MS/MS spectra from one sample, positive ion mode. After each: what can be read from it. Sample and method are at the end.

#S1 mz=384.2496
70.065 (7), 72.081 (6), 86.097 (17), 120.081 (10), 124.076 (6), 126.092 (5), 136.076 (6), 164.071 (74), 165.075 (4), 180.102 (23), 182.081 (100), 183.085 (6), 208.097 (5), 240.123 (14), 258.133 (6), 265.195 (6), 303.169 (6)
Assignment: Ion formula probably C19H34N3O5+. This scan alone may not settle the call. RT 3.4 min.
Assigned peaks: m/z 70.065 C4H8N+; m/z 72.081 C4H10N+; m/z 86.097 C5H12N+; m/z 120.081 C8H10N+; m/z 124.076 C7H10NO+; m/z 126.092 C7H12NO+; m/z 136.076 C8H10NO+; m/z 164.071 C9H10NO2+; m/z 180.102 C10H14NO2+; m/z 182.081 C9H12NO3+; m/z 208.097 C11H14NO3+ (C8H20N2O2 lost); m/z 240.123 C12H18NO4+ (C7H16N2O lost); m/z 258.133 C12H20NO5+ (C7H14N2 lost); m/z 303.169 C17H23N2O3+ (C2H11NO2 lost)

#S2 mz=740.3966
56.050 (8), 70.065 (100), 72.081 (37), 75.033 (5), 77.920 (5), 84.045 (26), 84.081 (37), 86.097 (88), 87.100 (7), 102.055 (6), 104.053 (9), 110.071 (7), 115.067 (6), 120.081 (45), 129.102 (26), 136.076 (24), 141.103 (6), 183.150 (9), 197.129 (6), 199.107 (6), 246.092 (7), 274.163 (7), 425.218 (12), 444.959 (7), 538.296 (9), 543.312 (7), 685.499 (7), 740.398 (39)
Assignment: Ion formula probably C35H55N7NaO9+. Another ion of the same compound would help confirm this. RT 3.3 min.
Assigned peaks: m/z 56.050 C3H6N+; m/z 70.065 C4H8N+; m/z 72.081 C4H10N+; m/z 84.045 C4H6NO+; m/z 84.081 C5H10N+; m/z 86.097 C5H12N+; m/z 102.055 C4H8NO2+; m/z 110.071 C5H8N3+; m/z 120.081 C8H10N+; m/z 129.102 C6H13N2O+; m/z 136.076 C8H10NO+; m/z 141.103 C7H13N2O+; m/z 183.150 C10H19N2O+; m/z 199.107 C9H15N2O3+; m/z 538.296 C22H41N7NaO7+; m/z 740.398 precursor

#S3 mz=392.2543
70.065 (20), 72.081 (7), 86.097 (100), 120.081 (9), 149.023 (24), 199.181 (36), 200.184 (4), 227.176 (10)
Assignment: [M+H]+ of C21H33N3O4; a weak lead is Leu-Leu-Phe, CC(C)CC(N)C(=O)NC(CC(C)C)C(=O)NC(Cc1ccccc1)C(=O)O or something close to it. Likely class: Polypeptides. RT 3.2 min.
Assigned peaks: m/z 70.065 C4H8N+; m/z 72.081 C4H10N+; m/z 86.097 C5H12N+; m/z 120.081 C8H10N+; m/z 149.023 C8H5O3+; m/z 199.181 C11H23N2O+ (C10H11NO3 lost); m/z 227.176 C12H23N2O2+ (C9H11NO2 lost)
Possible structures for C21H33N3O4 [M+H]+ (probability): Leu-Leu-Phe, CC(C)CC(N)C(=O)NC(CC(C)C)C(=O)NC(Cc1ccccc1)C(=O)O (0.10); Leu-Ile-Phe, CCC(C)C(NC(=O)C(N)CC(C)C)C(=O)NC(Cc1ccccc1)C(=O)O (0.04); none of these (0.86)

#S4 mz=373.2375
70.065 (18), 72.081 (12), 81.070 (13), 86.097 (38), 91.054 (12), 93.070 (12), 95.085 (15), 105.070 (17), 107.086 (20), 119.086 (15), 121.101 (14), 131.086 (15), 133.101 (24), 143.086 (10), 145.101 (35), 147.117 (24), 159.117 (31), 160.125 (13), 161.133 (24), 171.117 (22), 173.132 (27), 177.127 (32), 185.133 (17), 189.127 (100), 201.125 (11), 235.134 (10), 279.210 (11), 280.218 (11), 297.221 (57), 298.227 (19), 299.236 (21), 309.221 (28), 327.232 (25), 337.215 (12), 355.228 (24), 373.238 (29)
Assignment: Neutral losses: H2O to 355.228, CH2O2 to 327.232, CH2O2 + H2O to 309.221. By mass alone: 173.132 C13H17+, 171.117 C13H15+, 161.133 C12H17+, 159.117 C12H15+, 147.117 C11H15+, 145.101 C11H13+, 143.086 C11H11+, 133.101 C10H13+, 131.086 C10H11+, 121.101 C9H13+, 119.086 C9H11+, 107.086 C8H11+, 105.070 C8H9+, 95.085 C7H11+, 93.070 C7H9+, 91.054 C7H7+, 86.097 C5H12N+, 81.070 C6H9+, 72.081 C4H10N+, 70.065 C4H8N+. Possible markers: 86.097 (leucine or isoleucine immonium), 70.065 (proline immonium). No formula scored well. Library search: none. RT 3.3 min.

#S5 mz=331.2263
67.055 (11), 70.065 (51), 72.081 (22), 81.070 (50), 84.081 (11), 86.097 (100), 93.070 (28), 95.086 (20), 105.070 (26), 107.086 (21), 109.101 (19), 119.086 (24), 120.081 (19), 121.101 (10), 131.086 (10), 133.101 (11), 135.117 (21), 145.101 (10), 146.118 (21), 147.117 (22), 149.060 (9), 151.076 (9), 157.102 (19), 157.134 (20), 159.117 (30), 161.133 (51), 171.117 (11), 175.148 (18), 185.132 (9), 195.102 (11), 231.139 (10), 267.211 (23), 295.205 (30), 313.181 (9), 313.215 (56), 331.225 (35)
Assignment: Neutral losses: 2 H2O to 295.205, CH2O2 + H2O to 267.211. By mass alone: 171.117 C13H15+, 161.133 C12H17+, 159.117 C12H15+, 157.134 C8H17N2O+, 151.076 C9H11O2+, 147.117 C11H15+, 145.101 C11H13+, 135.117 C10H15+, 133.101 C10H13+, 131.086 C10H11+, 121.101 C9H13+, 120.081 C8H10N+, 119.086 C9H11+, 109.101 C8H13+, 107.086 C8H11+, 105.070 C8H9+, 95.086 C7H11+, 93.070 C7H9+, 86.097 C5H12N+, 84.081 C5H10N+, 81.070 C6H9+, 72.081 C4H10N+, 70.065 C4H8N+, 67.055 C5H7+. Possible markers: 120.081 (phenylalanine immonium), 86.097 (leucine or isoleucine immonium), 70.065 (proline immonium). No formula scored well. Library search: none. RT 3.3 min.

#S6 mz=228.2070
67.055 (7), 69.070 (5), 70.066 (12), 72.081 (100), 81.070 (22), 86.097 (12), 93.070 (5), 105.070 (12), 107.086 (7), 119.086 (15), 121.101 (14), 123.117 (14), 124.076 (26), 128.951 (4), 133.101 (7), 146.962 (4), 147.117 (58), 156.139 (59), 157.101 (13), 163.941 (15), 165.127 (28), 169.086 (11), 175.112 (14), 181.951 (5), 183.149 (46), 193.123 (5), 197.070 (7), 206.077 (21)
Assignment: Ion formula probably C12H26N3O+. This scan alone may not settle the call. RT 3.3 min.
Assigned peaks: m/z 67.055 C5H7+ (C7H19N3O lost); m/z 69.070 C5H9+ (C7H17N3O lost); m/z 70.066 C4H8N+ (C8H18N2O lost); m/z 72.081 C4H10N+ (C8H16N2O lost); m/z 81.070 C6H9+ (C6H17N3O lost); m/z 86.097 C5H12N+ (C7H14N2O lost); m/z 93.070 C7H9+ (C5H17N3O lost); m/z 105.070 C8H9+ (C4H17N3O lost); m/z 107.086 C8H11+ (C4H15N3O lost); m/z 119.086 C9H11+ (C3H15N3O lost); m/z 121.101 C9H13+ (C3H13N3O lost); m/z 123.117 C9H15+ (C3H11N3O lost); m/z 124.076 C7H10NO+ (C5H16N2 lost); m/z 156.139 C9H18NO+ (C3H8N2 lost); m/z 183.149 C10H19N2O+ (C2H7N lost)

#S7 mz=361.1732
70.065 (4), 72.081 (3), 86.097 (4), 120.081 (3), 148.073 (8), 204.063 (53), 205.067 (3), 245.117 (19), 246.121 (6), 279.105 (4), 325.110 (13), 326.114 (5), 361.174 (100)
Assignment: Ion formula probably C17H26N2NaO5+. Another ion of the same compound would help confirm this. RT 3.4 min.
Assigned peaks: m/z 70.065 C4H8N+; m/z 72.081 C4H10N+; m/z 86.097 C5H12N+; m/z 120.081 C8H10N+; m/z 148.073 C7H11NNaO+; m/z 204.063 C9H11NNaO3+ (C8H15NO2 lost); m/z 245.117 C15H17O3+ (C2H9N2NaO2 lost); m/z 361.174 precursor

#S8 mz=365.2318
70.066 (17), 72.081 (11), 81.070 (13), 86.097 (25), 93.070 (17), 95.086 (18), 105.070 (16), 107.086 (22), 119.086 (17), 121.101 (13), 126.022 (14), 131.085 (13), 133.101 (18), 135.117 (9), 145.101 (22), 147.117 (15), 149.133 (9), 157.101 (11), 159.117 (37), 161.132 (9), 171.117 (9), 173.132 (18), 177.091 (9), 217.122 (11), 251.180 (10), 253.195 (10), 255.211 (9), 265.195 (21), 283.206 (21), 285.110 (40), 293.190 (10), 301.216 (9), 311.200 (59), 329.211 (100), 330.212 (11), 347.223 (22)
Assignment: Neutral losses: 2 H2O to 329.211, 3 H2O to 311.200. By mass alone: 173.132 C13H17+, 171.117 C13H15+, 161.132 C12H17+, 159.117 C12H15+, 157.101 C12H13+, 149.133 C11H17+, 147.117 C11H15+, 145.101 C11H13+, 135.117 C10H15+, 133.101 C10H13+, 131.085 C10H11+, 121.101 C9H13+, 119.086 C9H11+, 107.086 C8H11+, 105.070 C8H9+, 95.086 C7H11+, 93.070 C7H9+, 86.097 C5H12N+, 81.070 C6H9+, 72.081 C4H10N+, 70.066 C4H8N+. Possible markers: 86.097 (leucine or isoleucine immonium), 70.066 (proline immonium). No formula scored well. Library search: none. RT 3.4 min.

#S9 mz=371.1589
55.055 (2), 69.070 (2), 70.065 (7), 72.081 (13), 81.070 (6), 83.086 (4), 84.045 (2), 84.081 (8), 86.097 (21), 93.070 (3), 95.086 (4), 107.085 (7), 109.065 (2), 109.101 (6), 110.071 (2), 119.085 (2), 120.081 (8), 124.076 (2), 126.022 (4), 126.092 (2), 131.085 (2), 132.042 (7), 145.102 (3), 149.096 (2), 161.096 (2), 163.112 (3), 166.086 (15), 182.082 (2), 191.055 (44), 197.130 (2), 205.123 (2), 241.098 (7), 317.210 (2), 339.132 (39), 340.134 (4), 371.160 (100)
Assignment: Neutral losses: CH4O to 339.132. By mass alone: 163.112 C11H15O+, 145.102 C11H13+, 120.081 C8H10N+, 119.085 C9H11+, 110.071 C5H8N3+, 109.101 C8H13+, 107.085 C8H11+, 95.086 C7H11+, 93.070 C7H9+, 86.097 C5H12N+, 84.081 C5H10N+, 83.086 C6H11+, 81.070 C6H9+, 72.081 C4H10N+, 70.065 C4H8N+. Possible markers: 120.081 (phenylalanine immonium), 86.097 (leucine or isoleucine immonium), 84.081 (lysine or pipecolate immonium). No formula scored well. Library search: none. RT 3.4 min.

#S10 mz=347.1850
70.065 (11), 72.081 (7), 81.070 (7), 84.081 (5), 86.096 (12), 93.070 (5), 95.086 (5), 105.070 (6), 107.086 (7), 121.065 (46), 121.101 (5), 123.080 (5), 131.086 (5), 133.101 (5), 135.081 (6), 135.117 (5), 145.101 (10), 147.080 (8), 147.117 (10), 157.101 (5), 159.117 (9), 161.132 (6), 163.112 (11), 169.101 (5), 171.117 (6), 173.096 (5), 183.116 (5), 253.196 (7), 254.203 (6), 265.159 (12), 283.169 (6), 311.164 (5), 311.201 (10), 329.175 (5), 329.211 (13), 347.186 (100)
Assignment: Neutral losses: H2O to 329.175, 2 H2O to 311.164, CH2O2 + H2O to 283.169. By mass alone: 171.117 C13H15+, 169.101 C13H13+, 163.112 C11H15O+, 161.132 C12H17+, 159.117 C12H15+, 157.101 C12H13+, 147.117 C11H15+, 145.101 C11H13+, 135.117 C10H15+, 135.081 C9H11O+, 133.101 C10H13+, 131.086 C10H11+, 123.080 C8H11O+, 121.101 C9H13+, 121.065 C8H9O+, 107.086 C8H11+, 105.070 C8H9+, 95.086 C7H11+, 93.070 C7H9+, 86.096 C5H12N+, 84.081 C5H10N+, 81.070 C6H9+, 72.081 C4H10N+, 70.065 C4H8N+. Possible markers: 86.096 (leucine or isoleucine immonium), 70.065 (proline immonium). No formula scored well. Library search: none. RT 3.3 min.

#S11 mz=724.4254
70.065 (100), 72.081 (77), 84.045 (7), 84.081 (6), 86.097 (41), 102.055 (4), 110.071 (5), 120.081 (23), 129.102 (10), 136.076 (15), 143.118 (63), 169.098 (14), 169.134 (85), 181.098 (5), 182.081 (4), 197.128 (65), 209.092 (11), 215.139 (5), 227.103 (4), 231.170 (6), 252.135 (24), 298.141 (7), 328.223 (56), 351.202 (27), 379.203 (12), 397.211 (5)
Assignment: Ion formula probably C34H58N7O10+. RT 3.3 min.
Assigned peaks: m/z 70.065 C4H8N+; m/z 72.081 C4H10N+; m/z 84.045 C4H6NO+; m/z 84.081 C5H10N+; m/z 86.097 C5H12N+; m/z 102.055 C4H8NO2+; m/z 110.071 C5H8N3+; m/z 120.081 C8H10N+; m/z 129.102 C6H13N2O+; m/z 136.076 C8H10NO+; m/z 143.118 C7H15N2O+; m/z 169.098 C8H13N2O2+; m/z 169.134 C9H17N2O+; m/z 181.098 C9H13N2O2+; m/z 182.081 C9H12NO3+; m/z 197.128 C10H17N2O2+; m/z 209.092 C10H13N2O3+; m/z 215.139 C10H19N2O3+; m/z 227.103 C10H15N2O4+; m/z 231.170 C11H23N2O3+; m/z 252.135 C12H18N3O3+; m/z 328.223 C16H30N3O4+; m/z 379.203 C23H27N2O3+

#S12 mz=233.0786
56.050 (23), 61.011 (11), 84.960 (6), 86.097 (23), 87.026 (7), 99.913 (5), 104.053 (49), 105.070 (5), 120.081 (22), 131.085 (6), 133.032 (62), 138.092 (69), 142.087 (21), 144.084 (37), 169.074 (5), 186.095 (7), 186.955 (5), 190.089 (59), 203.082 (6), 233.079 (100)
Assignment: By mass alone: 142.087 C7H12NO2+, 131.085 C10H11+, 105.070 C8H9+, 86.097 C5H12N+, 56.050 C3H6N+. Possible markers: 86.097 (leucine or isoleucine immonium). No formula scored well. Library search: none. RT 3.4 min.

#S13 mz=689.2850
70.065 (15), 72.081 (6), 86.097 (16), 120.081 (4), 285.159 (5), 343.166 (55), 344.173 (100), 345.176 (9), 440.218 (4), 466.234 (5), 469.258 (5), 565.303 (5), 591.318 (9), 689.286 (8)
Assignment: By mass alone: 86.097 C5H12N+, 72.081 C4H10N+, 70.065 C4H8N+. Possible markers: 86.097 (leucine or isoleucine immonium), 70.065 (proline immonium). No formula scored well. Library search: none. RT 3.3 min.

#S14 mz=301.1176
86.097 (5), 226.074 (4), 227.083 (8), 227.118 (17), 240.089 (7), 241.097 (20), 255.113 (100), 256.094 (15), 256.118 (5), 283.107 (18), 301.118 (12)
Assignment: Likely formula C16H16N2O4 ([M+H]+, ion C16H17N2O4+). RT 3.2 min.
Assigned peaks: m/z 227.118 C14H15N2O+ (C2H2O3 lost); m/z 241.097 C14H13N2O2+ (C2H4O2 lost); m/z 255.113 C15H15N2O2+ (CH2O2 lost); m/z 283.107 C16H15N2O3+ (H2O lost); m/z 301.118 precursor
Possible structures for C16H16N2O4 [M+H]+ (probability): C=CC1=C(C)C(=CC2=C(C)C(=CCC(=O)O)C(=O)N2)NC1=O (in silico) (0.05); C=CC1=C(C)C(=O)NC1=CC1=C(C)C(=CCC(=O)O)C(=O)N1 (in silico) (0.05); none of these (0.90)

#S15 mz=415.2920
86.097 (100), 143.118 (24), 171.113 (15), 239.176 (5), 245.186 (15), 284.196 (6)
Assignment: [M+H]+ of C20H38N4O5; a weak lead is CC(C)CC(NC(=O)C(CC(C)C)NC(=O)C(NC(=O)C(C)N)C(C)C)C(=O)O or something close to it. Likely class: Polypeptides. RT 3.4 min.
Assigned peaks: m/z 86.097 C5H12N+; m/z 143.118 C7H15N2O+; m/z 171.113 C8H15N2O2+; m/z 239.176 C13H23N2O2+ (C7H16N2O3 lost); m/z 245.186 C12H25N2O3+ (C8H14N2O2 lost); m/z 284.196 C14H26N3O3+ (C6H13NO2 lost)

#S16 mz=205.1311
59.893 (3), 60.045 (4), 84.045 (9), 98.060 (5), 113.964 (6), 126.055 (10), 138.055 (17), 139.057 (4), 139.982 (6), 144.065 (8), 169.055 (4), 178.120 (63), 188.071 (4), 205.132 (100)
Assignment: Ion formula probably C10H18N2NaO+. RT 3.3 min.
Assigned peaks: m/z 60.045 C2H6NO+ (C8H12NNa lost); m/z 84.045 C4H6NO+ (C6H12NNa lost); m/z 98.060 C5H8NO+ (C5H10NNa lost); m/z 178.120 C9H17NNaO+ (HCN lost); m/z 205.132 precursor
